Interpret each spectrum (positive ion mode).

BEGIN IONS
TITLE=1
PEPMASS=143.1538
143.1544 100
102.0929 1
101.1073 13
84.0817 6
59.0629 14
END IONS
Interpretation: C8H19N2+; most likely C8H18N2 as [M+H]+. No structure assigned. Class: Organonitrogen compounds. Estimated probability 0.87. Retention 5.2 min.
Peak assignments: 143.1544 C8H19N2+ (precursor); 101.1073 C5H13N2+ loss of C3H6; 84.0817 C5H10N+ loss of C3H9N
Chance of each structure for C8H18N2 [M+H]+: N,N'-di(propan-2-yl)ethene-1,2-diamine, CC(C)NC=CNC(C)C (0.06); N,N'-di(propan-2-yl)ethanimidamide, CC(=NC(C)C)NC(C)C (0.06); something else (0.88)

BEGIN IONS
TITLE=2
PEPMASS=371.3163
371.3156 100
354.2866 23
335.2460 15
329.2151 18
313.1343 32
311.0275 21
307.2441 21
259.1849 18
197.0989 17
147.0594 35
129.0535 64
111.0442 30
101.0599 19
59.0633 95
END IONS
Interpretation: Best ion formula, uncertain: C22H43O4+. A better scan would help confirm this. Retention 5.2 min.

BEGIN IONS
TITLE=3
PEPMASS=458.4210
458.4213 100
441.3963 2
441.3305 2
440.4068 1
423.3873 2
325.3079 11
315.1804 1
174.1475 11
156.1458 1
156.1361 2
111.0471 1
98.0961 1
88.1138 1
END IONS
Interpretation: The ion is C27H56NO4+. A better scan would help confirm this. Retention 5.2 min.

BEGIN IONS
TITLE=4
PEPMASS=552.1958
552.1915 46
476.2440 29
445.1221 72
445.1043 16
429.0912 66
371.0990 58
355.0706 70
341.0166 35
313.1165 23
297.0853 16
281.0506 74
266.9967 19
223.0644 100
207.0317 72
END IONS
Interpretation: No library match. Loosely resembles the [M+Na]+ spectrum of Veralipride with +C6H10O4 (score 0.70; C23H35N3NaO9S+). Formula: undetermined. Retention 5.2 min.

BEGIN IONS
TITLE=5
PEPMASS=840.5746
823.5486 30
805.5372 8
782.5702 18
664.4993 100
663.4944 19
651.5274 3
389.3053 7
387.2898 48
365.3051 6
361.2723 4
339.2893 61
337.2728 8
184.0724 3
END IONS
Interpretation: The ion is C46H83NO10P+. Class: Glycerophospholipids. Estimated probability 0.99. Retention 5.3 min.
Peak assignments: 823.5486 C46H80O10P+ loss of NH3; 805.5372 C46H78O9P+ loss of H2O + NH3; 782.5702 C44H81NO8P+ loss of C2H2O2; 389.3053 C25H41O3+; 387.2898 C25H39O3+; 365.3051 C23H41O3+; 339.2893 C21H39O3+; 337.2728 C21H37O3+

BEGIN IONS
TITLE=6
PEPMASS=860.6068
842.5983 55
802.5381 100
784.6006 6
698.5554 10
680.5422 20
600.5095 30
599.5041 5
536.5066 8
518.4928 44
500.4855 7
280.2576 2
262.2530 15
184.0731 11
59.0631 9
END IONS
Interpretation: Best ion formula, uncertain: C46H86NO13+. Estimated probability 0.83. Retention 5.3 min.
Peak assignments: 842.5983 C46H84NO12+ loss of H2O; 698.5554 C40H76NO8+ loss of C6H10O5; 600.5095 C39H68O4+•; 536.5066 C34H66NO3+; 518.4928 C34H64NO2+; 500.4855 C34H62NO+; 262.2530 C18H32N+; 184.0731 C9H12O4+•

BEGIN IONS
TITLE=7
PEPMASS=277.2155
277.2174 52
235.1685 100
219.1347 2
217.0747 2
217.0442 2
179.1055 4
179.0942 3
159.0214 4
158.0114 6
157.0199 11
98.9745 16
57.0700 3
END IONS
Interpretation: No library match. Candidate ion formulas, none certain: C18H29O2+ (score 0.13, explains 30%). Mass differences fit C3H6 to 235.1685. Retention 5.3 min.

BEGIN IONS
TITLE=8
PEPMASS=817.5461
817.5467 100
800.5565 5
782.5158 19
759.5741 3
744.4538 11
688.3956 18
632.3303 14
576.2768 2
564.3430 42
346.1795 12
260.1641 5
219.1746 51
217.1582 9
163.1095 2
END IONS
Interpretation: C48H73N4O7+; most likely C48H69N3O7 as [M+NH4]+. No structure assigned. Class: Benzene and substituted derivatives. Estimated probability 0.74. Retention 5.3 min.
Peak assignments: 817.5467 C48H73N4O7+ (precursor); 782.5158 C48H68N3O6+ loss of H2O + NH3; 744.4538 C44H62N3O7+ loss of C4H11N; 688.3956 C40H54N3O7+ loss of C8H19N; 632.3303 C36H46N3O7+ loss of C12H27N; 564.3430 C33H46N3O5+; 346.1795 C23H24NO2+; 260.1641 C16H22NO2+; 219.1746 C15H23O+; 217.1582 C15H21O+
Chance of each structure for C48H69N3O7 [M+NH4]+: CC(C)(C)c1cc(Cn2c(=O)n(Cc3cc(C(C)(C)C)c(O)c(C(C)(C)C)c3)c(=O)n(C(O)c3cc(C(C)(C)C)c(O)c(C(C)(C)C)c3)c2=O)cc(C(C)(C)C)c1O (in silico) (0.12); CC(C)(C)c1cc(Cn2c(=O)n(Cc3cc(C(C)(C)C)c(O)c(C(C)(C)C)c3)c(=O)n(Cc3cc(C(C)(C)C)c(O)c(C(C)(C)CO)c3)c2=O)cc(C(C)(C)C)c1O (in silico) (0.04); something else (0.84)

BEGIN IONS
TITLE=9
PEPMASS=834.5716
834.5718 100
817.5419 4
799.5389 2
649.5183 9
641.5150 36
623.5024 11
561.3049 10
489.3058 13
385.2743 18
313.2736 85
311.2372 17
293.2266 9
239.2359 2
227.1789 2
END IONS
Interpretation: Best ion formula, uncertain: C48H76N5O7+. Another ion of the same compound would help confirm this. Estimated probability 0.66. Retention 5.3 min.
Peak assignments: 834.5718 C48H76N5O7+ (precursor); 561.3049 C32H41N4O5+; 489.3058 C26H41N4O5+; 385.2743 C25H37O3+; 313.2736 C19H37O3+; 311.2372 C22H31O+; 293.2266 C22H29+

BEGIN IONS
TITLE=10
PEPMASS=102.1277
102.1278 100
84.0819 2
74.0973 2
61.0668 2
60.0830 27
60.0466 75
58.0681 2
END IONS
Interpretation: Best ion formula, uncertain: C6H16N+. Retention 5.3 min.

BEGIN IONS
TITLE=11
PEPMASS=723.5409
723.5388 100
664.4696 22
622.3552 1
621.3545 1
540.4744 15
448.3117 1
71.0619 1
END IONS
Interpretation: Probably SM 34:2;O2, C39H77N2O6P, as [M+Na]+. Estimated probability 0.88. Retention 5.3 min.
Peak assignments: 723.5388 C39H77N2NaO6P+ (precursor); 664.4696 C36H68NNaO6P+ loss of C3H9N

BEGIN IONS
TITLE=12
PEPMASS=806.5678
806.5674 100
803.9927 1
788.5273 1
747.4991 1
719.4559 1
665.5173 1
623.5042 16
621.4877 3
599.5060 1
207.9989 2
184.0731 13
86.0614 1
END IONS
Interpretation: C46H81NO8P+; most likely C46H80NO8P as [M+H]+. No structure assigned. Class: Glycerophospholipids. Estimated probability 0.85. Retention 5.4 min.
Peak assignments: 806.5674 C46H81NO8P+ (precursor); 665.5173 C43H69O5+ loss of C3H12NO3P; 599.5060 C39H67O4+; 184.0731 C5H15NO4P+

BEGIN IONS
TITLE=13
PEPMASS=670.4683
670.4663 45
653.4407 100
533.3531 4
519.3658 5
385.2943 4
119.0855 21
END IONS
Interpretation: C40H64NO7+; most likely C40H60O7 as [M+NH4]+. No structure assigned. Estimated probability 0.78. Retention 5.4 min.
Peak assignments: 670.4663 C40H64NO7+ (precursor); 653.4407 C40H61O7+ loss of NH3; 519.3658 C31H51O6+ loss of C9H13NO; 119.0855 C9H11+
Chance of each structure for C40H60O7 [M+NH4]+: CCCCCCCCCCCCCCCCCC(=O)OCC(O)C1OC(c2ccc(C)cc2)OC2COC(c3ccc(C)cc3)OC21 (0.30); CCCCCCCCCCCCCCCCCC(=O)OCC(O)C1OC(c2ccc(C)c(C)c2)OC2COC(c3ccccc3)OC21 (in silico) (0.03); CCCCCCCCCCCCCCCC(=O)OCC(O)C1OC(c2ccc(CC)cc2)OC2COC(c3ccc(CC)cc3)OC21 (in silico) (0.03); something else (0.64)

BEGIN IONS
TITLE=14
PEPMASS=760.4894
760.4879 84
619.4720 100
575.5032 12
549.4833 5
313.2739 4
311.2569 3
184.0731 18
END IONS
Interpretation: Best ion formula, uncertain: C43H71NO8P+. Class: Glycerophospholipids. Estimated probability 0.87. Retention 5.4 min.
Peak assignments: 760.4879 C43H71NO8P+ (precursor); 619.4720 C41H63O4+ loss of C2H8NO4P; 575.5032 C37H67O4+ loss of C6H4NO4P; 184.0731 C5H15NO4P+

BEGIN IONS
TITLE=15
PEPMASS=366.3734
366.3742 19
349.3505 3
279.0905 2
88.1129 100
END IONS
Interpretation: Tentatively N-pentylnonadec-9-enamide, CCCCCCCCCC=CCCCCCCCC(=O)NCCCCC or a related isomer (C24H47NO, [M+H]+). Estimated probability 0.51. Retention 5.4 min.
Peak assignments: 366.3742 C24H48NO+ (precursor); 88.1129 C5H14N+
Chance of each structure for C24H47NO [M+H]+: N-pentylnonadec-9-enamide, CCCCCCCCCC=CCCCCCCCC(=O)NCCCCC (0.16); something else (0.84)

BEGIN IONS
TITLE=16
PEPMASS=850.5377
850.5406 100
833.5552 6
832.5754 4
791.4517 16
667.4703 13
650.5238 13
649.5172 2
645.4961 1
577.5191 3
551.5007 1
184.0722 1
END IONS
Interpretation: Best ion formula, uncertain: C48H78NNaO8P+. Retention 5.4 min.

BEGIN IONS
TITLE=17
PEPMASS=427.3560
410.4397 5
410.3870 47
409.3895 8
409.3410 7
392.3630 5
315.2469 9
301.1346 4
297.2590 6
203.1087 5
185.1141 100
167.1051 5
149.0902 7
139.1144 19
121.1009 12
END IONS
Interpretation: Best ion formula, uncertain: C29H47O2+. Much of the strong signal is not assigned to this ion. Retention 5.5 min.

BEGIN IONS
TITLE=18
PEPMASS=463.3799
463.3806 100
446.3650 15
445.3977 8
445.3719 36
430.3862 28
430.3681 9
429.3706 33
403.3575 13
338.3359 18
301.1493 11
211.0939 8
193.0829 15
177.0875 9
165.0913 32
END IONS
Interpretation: Best ion formula, uncertain: C29H51O4+. Retention 5.5 min.

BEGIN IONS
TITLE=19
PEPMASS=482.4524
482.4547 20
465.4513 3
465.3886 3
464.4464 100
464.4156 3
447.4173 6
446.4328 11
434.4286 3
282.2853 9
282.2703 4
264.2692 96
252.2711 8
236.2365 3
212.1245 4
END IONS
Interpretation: Tentatively the lipid Cer 30:1;O2 (C30H59NO3, [M+H]+). Estimated probability 0.63. Retention 5.5 min.
Peak assignments: 482.4547 C30H60NO3+ (precursor); 464.4464 C30H58NO2+ loss of H2O; 447.4173 C30H55O2+ loss of H2O + NH3; 446.4328 C30H56NO+ loss of 2 H2O; 264.2692 C18H34N+

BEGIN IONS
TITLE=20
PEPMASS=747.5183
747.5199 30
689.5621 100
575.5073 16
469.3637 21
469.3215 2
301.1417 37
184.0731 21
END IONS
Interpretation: Best ion formula, uncertain: C40H76O10P+. Another ion of the same compound would help confirm this. Retention 5.5 min.

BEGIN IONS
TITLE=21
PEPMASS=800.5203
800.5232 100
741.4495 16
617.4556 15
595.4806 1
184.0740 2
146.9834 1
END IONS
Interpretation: C44H76NNaO8P+; most likely C44H76NO8P as [M+Na]+. No structure assigned. Class: Glycerophospholipids. Estimated probability 0.84. Retention 5.5 min.
Peak assignments: 800.5232 C44H76NNaO8P+ (precursor); 741.4495 C41H67NaO8P+ loss of C3H9N; 595.4806 C34H69NaO4P+

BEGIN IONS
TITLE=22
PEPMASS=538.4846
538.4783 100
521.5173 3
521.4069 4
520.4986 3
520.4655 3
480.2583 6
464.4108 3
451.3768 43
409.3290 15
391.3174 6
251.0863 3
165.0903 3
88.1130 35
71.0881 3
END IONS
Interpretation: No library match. Candidate ion formulas, none certain: C33H64NO4+ (score 0.68, explains 51%). If C33H64NO4+: peaks explained: 464.4108 C29H54NO3+, 451.3768 C28H51O4+, 409.3290 C25H45O4+, 165.0903 C10H13O2+, 88.1130 C5H14N+. Retention 5.5 min.

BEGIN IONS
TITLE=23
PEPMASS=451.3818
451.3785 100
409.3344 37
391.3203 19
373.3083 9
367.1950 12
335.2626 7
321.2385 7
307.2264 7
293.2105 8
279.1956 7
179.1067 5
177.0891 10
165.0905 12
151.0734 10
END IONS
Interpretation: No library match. Formula: undetermined. Mass differences fit C3H6 to 409.3344. Retention 5.6 min.

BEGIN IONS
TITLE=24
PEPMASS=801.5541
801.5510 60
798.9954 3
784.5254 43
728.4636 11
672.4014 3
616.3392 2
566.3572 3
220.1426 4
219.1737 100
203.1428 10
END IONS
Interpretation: Tentatively Irganox 3114, CC(C)(C)c1cc(Cn2c(=O)n(Cc3cc(C(C)(C)C)c(O)c(C(C)(C)C)c3)c(=O)n(Cc3cc(C(C)(C)C)c(O)c(C(C)(C)C)c3)c2=O)cc(C(C)(C)C)c1O (C48H69N3O6, [M+NH4]+). Class: Benzene and substituted derivatives. Estimated probability 0.66. Retention 5.6 min.
Peak assignments: 801.5510 C48H73N4O6+ (precursor); 784.5254 C48H70N3O6+ loss of NH3; 728.4636 C44H62N3O6+ loss of C4H11N; 219.1737 C15H23O+; 203.1428 C14H19O+
Chance of each structure for C48H69N3O6 [M+NH4]+: Irganox 3114, CC(C)(C)c1cc(Cn2c(=O)n(Cc3cc(C(C)(C)C)c(O)c(C(C)(C)C)c3)c(=O)n(Cc3cc(C(C)(C)C)c(O)c(C(C)(C)C)c3)c2=O)cc(C(C)(C)C)c1O (0.66); something else (0.34)

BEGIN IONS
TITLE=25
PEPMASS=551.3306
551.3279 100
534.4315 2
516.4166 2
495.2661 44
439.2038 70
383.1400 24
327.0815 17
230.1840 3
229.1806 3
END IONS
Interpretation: Tentatively bis(2,4-ditert-butylphenyl) phenyl phosphate, CC(C)(C)c1ccc(OP(=O)(Oc2ccccc2)Oc2ccc(C(C)(C)C)cc2C(C)(C)C)c(C(C)(C)C)c1 (C34H47O4P, [M+H]+). Class: Organic phosphoric acids and derivatives. Estimated probability 0.55. Retention 5.6 min.
Peak assignments: 551.3279 C34H48O4P+ (precursor); 495.2661 C30H40O4P+ loss of C4H8; 439.2038 C26H32O4P+ loss of C8H16; 383.1400 C22H24O4P+ loss of C12H24
Chance of each structure for C34H47O4P [M+H]+: bis(2,4-ditert-butylphenyl) phenyl phosphate, CC(C)(C)c1ccc(OP(=O)(Oc2ccccc2)Oc2ccc(C(C)(C)C)cc2C(C)(C)C)c(C(C)(C)C)c1 (0.55); something else (0.45)

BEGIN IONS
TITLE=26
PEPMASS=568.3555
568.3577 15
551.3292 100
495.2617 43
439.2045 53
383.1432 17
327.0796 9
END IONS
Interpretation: C34H51NO4P+; most likely C34H47O4P as [M+NH4]+. No structure assigned. Estimated probability 0.90. Retention 5.6 min.
Peak assignments: 568.3577 C34H51NO4P+ (precursor); 551.3292 C34H48O4P+ loss of NH3; 439.2045 C26H32O4P+ loss of C8H19N; 383.1432 C22H24O4P+ loss of C12H27N; 327.0796 C18H16O4P+
Chance of each structure for C34H47O4P [M+NH4]+: bis(2,4-ditert-butylphenyl) phenyl phosphate, CC(C)(C)c1ccc(OP(=O)(Oc2ccccc2)Oc2ccc(C(C)(C)C)cc2C(C)(C)C)c(C(C)(C)C)c1 (0.22); CC(C)(C)c1ccc(OP(=O)(Oc2ccc(C(C)(C)C)cc2)Oc2ccc(C(C)(C)C)cc2C(C)(C)C)cc1 (in silico) (0.12); something else (0.66)

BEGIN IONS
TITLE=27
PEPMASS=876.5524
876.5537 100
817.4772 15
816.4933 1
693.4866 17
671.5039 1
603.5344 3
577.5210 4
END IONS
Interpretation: C50H80NNaO8P+; most likely C50H80NO8P as [M+Na]+. No structure assigned. Class: Glycerophospholipids. Estimated probability 0.90. Retention 5.7 min.
Peak assignments: 876.5537 C50H80NNaO8P+ (precursor); 817.4772 C47H71NaO8P+ loss of C3H9N; 577.5210 C37H69O4+

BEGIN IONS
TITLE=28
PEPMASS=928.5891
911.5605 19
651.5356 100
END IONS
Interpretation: Tentatively the lipid PI 40:6 (C49H83O13P, [M+NH4]+). Estimated probability 0.58. Retention 5.8 min.
Peak assignments: 911.5605 C49H84O13P+ loss of NH3

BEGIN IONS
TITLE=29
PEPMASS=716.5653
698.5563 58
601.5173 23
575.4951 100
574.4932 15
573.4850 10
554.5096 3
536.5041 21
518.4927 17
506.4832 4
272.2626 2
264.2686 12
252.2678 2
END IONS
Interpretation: The ion is C40H78NO9+. Class: Sphingolipids. Estimated probability 0.91. Retention 5.9 min.
Peak assignments: 698.5563 C40H76NO8+ loss of H2O; 601.5173 C39H69O4+ loss of CH9NO5; 574.4932 C37H66O4+•; 573.4850 C37H65O4+ loss of C3H13NO5; 536.5041 C34H66NO3+ loss of C6H12O6; 518.4927 C34H64NO2+ loss of C6H14O7; 264.2686 C18H34N+

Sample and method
Sample: method: QTOF positive mode; run type: pooled QC
Dataset: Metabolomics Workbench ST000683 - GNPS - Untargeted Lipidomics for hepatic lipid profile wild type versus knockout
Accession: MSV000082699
